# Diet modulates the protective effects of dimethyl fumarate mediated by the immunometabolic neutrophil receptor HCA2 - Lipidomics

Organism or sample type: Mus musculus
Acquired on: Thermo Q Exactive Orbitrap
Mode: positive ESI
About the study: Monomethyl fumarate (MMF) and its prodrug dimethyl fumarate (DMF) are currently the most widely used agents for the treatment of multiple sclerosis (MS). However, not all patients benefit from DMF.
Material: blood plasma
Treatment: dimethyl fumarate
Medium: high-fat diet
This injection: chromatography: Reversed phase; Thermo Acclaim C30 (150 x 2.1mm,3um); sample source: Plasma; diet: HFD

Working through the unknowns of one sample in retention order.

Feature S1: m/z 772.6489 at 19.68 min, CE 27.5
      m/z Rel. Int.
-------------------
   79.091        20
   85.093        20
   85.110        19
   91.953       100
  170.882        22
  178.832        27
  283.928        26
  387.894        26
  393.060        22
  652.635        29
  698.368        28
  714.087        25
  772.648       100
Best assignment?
Tentative composition C47H88NaO6+. The selected precursor is its M+1 isotope peak.

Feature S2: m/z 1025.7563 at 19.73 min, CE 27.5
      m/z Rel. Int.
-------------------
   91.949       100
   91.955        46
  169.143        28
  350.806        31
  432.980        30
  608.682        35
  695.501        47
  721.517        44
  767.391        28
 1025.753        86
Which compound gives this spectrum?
The ion is C67H102NaO6+. Another ion of the same compound would help confirm this. Much of the strong signal is not assigned to this ion.

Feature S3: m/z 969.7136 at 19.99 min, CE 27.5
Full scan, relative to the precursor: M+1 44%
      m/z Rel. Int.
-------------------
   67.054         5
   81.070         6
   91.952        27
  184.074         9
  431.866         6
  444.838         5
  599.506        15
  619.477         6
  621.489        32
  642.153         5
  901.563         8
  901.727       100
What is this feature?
Fragments with one fitting formula: 81.070 C6H9+, 67.054 C5H7+. No confident formula. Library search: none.

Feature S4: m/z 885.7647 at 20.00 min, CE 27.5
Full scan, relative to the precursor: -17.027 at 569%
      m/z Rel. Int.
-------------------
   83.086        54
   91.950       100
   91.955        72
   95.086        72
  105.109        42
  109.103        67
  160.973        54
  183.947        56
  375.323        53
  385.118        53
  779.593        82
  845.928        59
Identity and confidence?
Tentative composition C55H101N2O6+. Another ion of the same compound would help confirm this. Much of the strong signal is not assigned to this ion.

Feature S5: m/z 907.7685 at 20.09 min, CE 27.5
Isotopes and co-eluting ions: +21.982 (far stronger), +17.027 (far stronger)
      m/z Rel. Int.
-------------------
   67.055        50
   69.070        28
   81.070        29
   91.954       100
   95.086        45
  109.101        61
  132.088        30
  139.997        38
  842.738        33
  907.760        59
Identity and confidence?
Tentative composition C59H101O6+. The selected precursor is its M+2 isotope peak.

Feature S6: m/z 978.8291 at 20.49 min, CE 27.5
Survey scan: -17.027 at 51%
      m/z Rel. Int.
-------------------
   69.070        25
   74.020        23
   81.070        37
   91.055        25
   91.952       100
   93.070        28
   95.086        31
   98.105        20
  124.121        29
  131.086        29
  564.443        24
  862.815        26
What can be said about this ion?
Fragments with one fitting formula: 131.086 C10H11+, 95.086 C7H11+, 93.070 C7H9+, 91.055 C7H7+, 81.070 C6H9+, 69.070 C5H9+. Commonly read as 91.055 (benzyl or tropylium), though other structures fit. No confident formula. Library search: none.

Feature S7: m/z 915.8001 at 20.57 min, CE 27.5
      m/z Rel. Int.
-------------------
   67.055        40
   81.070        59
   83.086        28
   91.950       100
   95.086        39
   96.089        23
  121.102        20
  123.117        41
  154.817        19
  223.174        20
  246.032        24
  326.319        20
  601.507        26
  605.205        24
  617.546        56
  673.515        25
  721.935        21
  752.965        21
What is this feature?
Fragments with one fitting formula: 123.117 C9H15+, 121.102 C9H13+, 95.086 C7H11+, 83.086 C6H11+, 81.070 C6H9+, 67.055 C5H7+. No confident formula. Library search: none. The spectrum may be mixed.

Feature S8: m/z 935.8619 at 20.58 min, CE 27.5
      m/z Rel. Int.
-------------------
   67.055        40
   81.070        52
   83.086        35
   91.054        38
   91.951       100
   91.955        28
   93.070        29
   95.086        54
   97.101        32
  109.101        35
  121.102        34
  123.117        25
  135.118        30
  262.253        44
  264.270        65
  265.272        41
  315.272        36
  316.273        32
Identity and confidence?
Fragments with one fitting formula: 135.118 C10H15+, 123.117 C9H15+, 121.102 C9H13+, 109.101 C8H13+, 97.101 C7H13+, 95.086 C7H11+, 93.070 C7H9+, 91.054 C7H7+, 83.086 C6H11+, 81.070 C6H9+, 67.055 C5H7+. Commonly read as 91.054 (benzyl or tropylium), though other structures fit. No confident formula. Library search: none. The spectrum may be mixed.

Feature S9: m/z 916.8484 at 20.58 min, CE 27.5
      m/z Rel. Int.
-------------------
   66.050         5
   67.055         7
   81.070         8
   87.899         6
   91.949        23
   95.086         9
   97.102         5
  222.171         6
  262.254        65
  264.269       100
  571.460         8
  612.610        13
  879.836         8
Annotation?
Fragments with one fitting formula: 97.102 C7H13+, 95.086 C7H11+, 81.070 C6H9+, 67.055 C5H7+. No confident formula. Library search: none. The spectrum may be mixed.

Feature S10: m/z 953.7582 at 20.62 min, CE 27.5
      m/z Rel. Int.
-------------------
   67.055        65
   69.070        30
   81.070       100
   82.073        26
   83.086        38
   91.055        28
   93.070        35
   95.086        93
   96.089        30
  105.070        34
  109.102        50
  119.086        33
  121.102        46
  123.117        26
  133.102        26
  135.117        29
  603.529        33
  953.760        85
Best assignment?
Tentative composition C61H102NaO6+. The spectrum may be mixed.
Fragment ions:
  67.055 C5H7+
  69.070 C5H9+
  81.070 C6H9+
  83.086 C6H11+
  91.055 C7H7+
  93.070 C7H9+
  95.086 C7H11+
  105.070 C8H9+
  109.102 C8H13+
  119.086 C9H11+
  121.102 C9H13+
  123.117 C9H15+
  133.102 C10H13+
  135.117 C10H15+
  953.760 precursor

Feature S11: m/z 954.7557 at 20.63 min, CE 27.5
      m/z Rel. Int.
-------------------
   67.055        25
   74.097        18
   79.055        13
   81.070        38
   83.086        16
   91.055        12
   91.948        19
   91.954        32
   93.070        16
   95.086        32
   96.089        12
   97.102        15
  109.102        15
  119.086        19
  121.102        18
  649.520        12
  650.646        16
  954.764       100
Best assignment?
Tentative composition C62H100NO6+. The spectrum may be mixed.
Fragment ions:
  67.055 C5H7+
  79.055 C6H7+
  81.070 C6H9+
  83.086 C6H11+
  91.055 C7H7+
  93.070 C7H9+
  95.086 C7H11+
  97.102 C7H13+
  109.102 C8H13+
  119.086 C9H11+
  121.102 C9H13+
  649.520 C43H69O4+
  650.646 C42H84NO3+
  954.764 precursor

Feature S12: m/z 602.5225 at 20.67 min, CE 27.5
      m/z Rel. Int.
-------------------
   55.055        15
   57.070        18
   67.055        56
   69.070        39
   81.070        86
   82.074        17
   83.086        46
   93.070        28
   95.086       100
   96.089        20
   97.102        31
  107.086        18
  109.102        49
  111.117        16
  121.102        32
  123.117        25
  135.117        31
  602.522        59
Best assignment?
Fragments with one fitting formula: 135.117 C10H15+, 123.117 C9H15+, 121.102 C9H13+, 111.117 C8H15+, 109.102 C8H13+, 107.086 C8H11+, 97.102 C7H13+, 95.086 C7H11+, 93.070 C7H9+, 83.086 C6H11+, 81.070 C6H9+, 69.070 C5H9+, 67.055 C5H7+, 57.070 C4H9+, 55.055 C4H7+. No confident formula. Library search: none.

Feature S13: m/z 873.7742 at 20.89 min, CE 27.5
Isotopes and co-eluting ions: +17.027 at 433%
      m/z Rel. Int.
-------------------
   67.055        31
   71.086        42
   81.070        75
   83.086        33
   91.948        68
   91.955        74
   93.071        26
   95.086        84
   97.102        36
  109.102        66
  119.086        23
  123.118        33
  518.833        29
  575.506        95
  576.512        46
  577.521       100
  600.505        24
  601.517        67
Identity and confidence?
Fragments with one fitting formula: 123.118 C9H15+, 119.086 C9H11+, 109.102 C8H13+, 97.102 C7H13+, 95.086 C7H11+, 93.071 C7H9+, 83.086 C6H11+, 81.070 C6H9+, 71.086 C5H11+, 67.055 C5H7+. No confident formula. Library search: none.

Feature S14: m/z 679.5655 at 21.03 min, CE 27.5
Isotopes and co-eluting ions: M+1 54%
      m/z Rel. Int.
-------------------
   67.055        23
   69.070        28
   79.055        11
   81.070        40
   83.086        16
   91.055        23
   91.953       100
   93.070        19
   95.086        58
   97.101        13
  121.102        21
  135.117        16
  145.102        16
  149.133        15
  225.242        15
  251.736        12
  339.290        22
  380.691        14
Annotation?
Fragments with one fitting formula: 149.133 C11H17+, 145.102 C11H13+, 135.117 C10H15+, 121.102 C9H13+, 97.101 C7H13+, 95.086 C7H11+, 93.070 C7H9+, 91.055 C7H7+, 83.086 C6H11+, 81.070 C6H9+, 79.055 C6H7+, 69.070 C5H9+, 67.055 C5H7+. Commonly read as 91.055 (benzyl or tropylium), though other structures fit. No confident formula. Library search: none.

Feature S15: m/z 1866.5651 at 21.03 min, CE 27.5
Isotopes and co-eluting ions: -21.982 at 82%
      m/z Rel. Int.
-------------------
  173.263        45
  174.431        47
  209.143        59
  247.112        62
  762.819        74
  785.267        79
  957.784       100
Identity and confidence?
Tentative composition C122H209O12+. Another ion of the same compound would help confirm this. Much of the strong signal is not assigned to this ion.

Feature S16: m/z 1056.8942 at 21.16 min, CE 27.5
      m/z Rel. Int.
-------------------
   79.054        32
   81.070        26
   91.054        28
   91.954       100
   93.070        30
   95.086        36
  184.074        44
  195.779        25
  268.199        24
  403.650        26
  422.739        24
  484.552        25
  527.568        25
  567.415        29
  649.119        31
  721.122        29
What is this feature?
Fragments with one fitting formula: 95.086 C7H11+, 93.070 C7H9+, 91.054 C7H7+, 81.070 C6H9+, 79.054 C6H7+. Commonly read as 91.054 (benzyl or tropylium), though other structures fit. No confident formula. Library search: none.

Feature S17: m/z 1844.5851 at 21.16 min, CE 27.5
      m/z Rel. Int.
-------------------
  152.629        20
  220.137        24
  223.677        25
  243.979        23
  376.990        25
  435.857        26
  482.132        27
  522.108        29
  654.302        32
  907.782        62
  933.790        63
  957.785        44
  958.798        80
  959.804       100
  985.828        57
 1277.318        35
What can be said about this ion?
Tentative composition C118H212NaO12+. Another ion of the same compound would help confirm this. Much of the strong signal is not assigned to this ion.

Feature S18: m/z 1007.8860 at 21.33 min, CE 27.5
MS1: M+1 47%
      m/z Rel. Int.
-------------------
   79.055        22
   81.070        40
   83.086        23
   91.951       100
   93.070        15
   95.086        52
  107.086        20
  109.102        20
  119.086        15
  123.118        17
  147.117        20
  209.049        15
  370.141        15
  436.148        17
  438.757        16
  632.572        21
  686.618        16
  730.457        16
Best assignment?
The ion is C65H116NO6+. The selected precursor is its M+1 isotope peak.

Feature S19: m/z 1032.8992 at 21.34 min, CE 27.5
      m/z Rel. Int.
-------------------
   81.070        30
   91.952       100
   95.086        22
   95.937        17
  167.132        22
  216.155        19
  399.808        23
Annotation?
Tentative composition C67H118NO6+. This scan alone may not settle the call. Much of the strong signal is not assigned to this ion.

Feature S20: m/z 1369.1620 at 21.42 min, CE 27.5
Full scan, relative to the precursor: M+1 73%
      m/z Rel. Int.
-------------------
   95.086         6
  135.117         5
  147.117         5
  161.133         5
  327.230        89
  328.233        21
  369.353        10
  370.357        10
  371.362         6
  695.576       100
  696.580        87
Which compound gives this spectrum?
Fragments with one fitting formula: 147.117 C11H15+, 95.086 C7H11+. No confident formula. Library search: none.

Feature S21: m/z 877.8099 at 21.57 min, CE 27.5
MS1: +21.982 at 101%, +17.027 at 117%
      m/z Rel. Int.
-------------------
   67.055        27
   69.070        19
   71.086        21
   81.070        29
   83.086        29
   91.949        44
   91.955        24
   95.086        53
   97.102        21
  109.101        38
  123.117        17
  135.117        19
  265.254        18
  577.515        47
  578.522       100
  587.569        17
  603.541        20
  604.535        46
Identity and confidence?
Tentative composition C55H106NO6+. The selected precursor is its M+1 isotope peak.

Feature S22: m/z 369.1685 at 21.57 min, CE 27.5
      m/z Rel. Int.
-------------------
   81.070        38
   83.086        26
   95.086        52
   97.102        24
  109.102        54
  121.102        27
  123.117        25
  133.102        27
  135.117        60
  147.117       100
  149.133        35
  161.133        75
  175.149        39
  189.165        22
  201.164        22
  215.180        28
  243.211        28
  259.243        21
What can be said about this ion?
Ranked ion formulas (unconfirmed): C22H25O5+ (92% of fragment height). If C22H25O5+: assigned ions: 201.164 C15H21+, 189.165 C14H21+, 175.149 C13H19+, 161.133 C12H17+, 149.133 C11H17+, 147.117 C11H15+, 135.117 C10H15+, 133.102 C10H13+, 123.117 C9H15+, 121.102 C9H13+, 109.102 C8H13+, 97.102 C7H13+, 95.086 C7H11+, 83.086 C6H11+, 81.070 C6H9+. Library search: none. The spectrum may be mixed.

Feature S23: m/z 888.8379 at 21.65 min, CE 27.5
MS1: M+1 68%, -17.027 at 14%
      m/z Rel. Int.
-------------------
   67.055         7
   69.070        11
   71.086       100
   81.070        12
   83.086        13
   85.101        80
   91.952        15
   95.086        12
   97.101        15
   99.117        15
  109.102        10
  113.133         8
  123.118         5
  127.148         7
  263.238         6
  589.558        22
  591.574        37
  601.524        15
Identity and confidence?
Tentative composition C57H110NO5+.
Fragment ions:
  67.055 C5H7+
  69.070 C5H9+
  71.086 C5H11+
  81.070 C6H9+
  83.086 C6H11+
  85.101 C6H13+
  95.086 C7H11+
  97.101 C7H13+
  99.117 C7H15+
  109.102 C8H13+
  113.133 C8H17+
  123.118 C9H15+
  127.148 C9H19+
  263.238 C18H31O+
  589.558 C39H73O3+
  591.574 C39H75O3+

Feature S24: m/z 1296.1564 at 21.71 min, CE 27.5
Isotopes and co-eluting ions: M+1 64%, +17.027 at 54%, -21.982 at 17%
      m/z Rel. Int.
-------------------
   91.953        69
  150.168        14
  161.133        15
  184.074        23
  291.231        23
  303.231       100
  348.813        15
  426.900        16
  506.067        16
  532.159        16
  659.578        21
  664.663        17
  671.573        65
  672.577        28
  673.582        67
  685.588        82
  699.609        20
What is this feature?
Tentative composition C88H152NaO4+. Another ion of the same compound would help confirm this. Much of the strong signal is not assigned to this ion.

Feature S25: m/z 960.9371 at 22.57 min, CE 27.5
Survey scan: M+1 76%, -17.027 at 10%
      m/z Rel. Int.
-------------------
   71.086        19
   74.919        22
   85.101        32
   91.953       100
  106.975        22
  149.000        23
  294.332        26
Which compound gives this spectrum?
Fragments with one fitting formula: 85.101 C6H13+, 71.086 C5H11+. No confident formula. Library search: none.
